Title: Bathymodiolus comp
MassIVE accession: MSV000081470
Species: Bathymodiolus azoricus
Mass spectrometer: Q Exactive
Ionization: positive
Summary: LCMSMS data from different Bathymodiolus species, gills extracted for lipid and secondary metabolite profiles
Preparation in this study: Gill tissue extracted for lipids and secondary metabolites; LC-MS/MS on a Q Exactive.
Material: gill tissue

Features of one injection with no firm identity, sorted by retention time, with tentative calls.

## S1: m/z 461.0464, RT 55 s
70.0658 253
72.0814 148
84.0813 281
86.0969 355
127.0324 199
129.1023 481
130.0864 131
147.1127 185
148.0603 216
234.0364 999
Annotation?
Fragments with one fitting formula: 147.1127 C6H15N2O2+, 130.0864 C6H12NO2+, 129.1023 C6H13N2O+, 86.0969 C5H12N+, 84.0813 C5H10N+, 72.0814 C4H10N+, 70.0658 C4H8N+. Commonly read as 86.0969 (leucine or isoleucine immonium), 84.0813 (lysine or pipecolate immonium), 70.0658 (proline immonium), though other structures fit.

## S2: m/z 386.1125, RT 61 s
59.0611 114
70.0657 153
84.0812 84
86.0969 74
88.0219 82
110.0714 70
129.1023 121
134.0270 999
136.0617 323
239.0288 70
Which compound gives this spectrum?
[M+H]+ of C14H19N5O6S; a weak lead is NC(CCSCC1OC(n2cnc3c(O)ncnc32)C(O)C1O)C(=O)O or something close to it. Likely class: 5'-deoxyribonucleosides. Confidence 0.52.
Structure candidates for C14H19N5O6S [M+H]+, most likely first: NC(CCSCC1OC(n2cnc3c(O)ncnc32)C(O)C1O)C(=O)O 0.42; something else 0.58
Peak assignments: 239.0288 C13H7N2OS+; 134.0270 C4H8NO2S+; 129.1023 C6H13N2O+; 110.0714 C5H8N3+; 88.0219 C3H6NS+; 86.0969 C5H12N+; 84.0812 C5H10N+; 70.0657 C4H8N+; 59.0611 C2H7N2+

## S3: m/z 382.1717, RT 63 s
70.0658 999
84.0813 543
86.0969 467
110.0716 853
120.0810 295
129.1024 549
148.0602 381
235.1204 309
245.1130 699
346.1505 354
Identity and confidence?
Tentative composition C16H24N5O6+. Confidence 0.61.
Structure candidates for C16H23N5O6 [M+H]+, most likely first: NC(Cc1cnc[nH]1)C(=O)N1CCCC1C(=O)NC(CCC(=O)O)C(=O)O 0.21; NC(CCC(=O)O)C(=O)N1CCCC1C(=O)NC(Cc1cnc[nH]1)C(=O)O 0.07; O=C(O)CCC(NC(=O)C(Cc1cnc[nH]1)NC(=O)C1CCCN1)C(=O)O 0.06; NC(CCC(=O)O)C(=O)NC(Cc1cnc[nH]1)C(=O)N1CCCC1C(=O)O 0.03; something else 0.63
Peak assignments: 245.1130 C10H17N2O5+; 235.1204 C11H15N4O2+; 148.0602 C5H10NO4+; 129.1024 C6H13N2O+; 120.0810 C8H10N+; 110.0716 C5H8N3+; 86.0969 C5H12N+; 84.0813 C5H10N+; 70.0658 C4H8N+
